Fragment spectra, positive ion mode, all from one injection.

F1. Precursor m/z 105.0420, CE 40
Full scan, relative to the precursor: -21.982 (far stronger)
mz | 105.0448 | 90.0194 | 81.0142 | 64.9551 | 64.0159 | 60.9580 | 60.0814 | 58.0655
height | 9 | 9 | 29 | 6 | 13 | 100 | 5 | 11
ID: Composition C4H6N2Na+; not identified further. This ion alone may not settle the call. Some main peaks are unassigned, so the spectrum may be mixed. Observed at 544 s.

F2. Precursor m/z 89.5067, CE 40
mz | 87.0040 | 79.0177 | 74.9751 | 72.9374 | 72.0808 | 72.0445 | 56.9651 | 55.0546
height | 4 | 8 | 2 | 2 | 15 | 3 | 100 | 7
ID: Not annotated. Observed at 544 s.

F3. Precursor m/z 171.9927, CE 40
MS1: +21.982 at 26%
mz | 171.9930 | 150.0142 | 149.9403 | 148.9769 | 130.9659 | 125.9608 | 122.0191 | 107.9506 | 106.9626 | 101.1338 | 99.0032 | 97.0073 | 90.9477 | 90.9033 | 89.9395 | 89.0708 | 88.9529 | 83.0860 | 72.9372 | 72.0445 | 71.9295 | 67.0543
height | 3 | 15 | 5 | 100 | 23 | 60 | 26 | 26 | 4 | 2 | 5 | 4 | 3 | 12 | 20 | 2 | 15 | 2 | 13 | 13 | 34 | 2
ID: Reads as inorganic or metal-containing ion. Estimated probability 0.80. Observed at 545 s.

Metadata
Organism: Canis lupus familiaris
MS platform: Thermo Q Exactive Orbitrap
Material: serum
Run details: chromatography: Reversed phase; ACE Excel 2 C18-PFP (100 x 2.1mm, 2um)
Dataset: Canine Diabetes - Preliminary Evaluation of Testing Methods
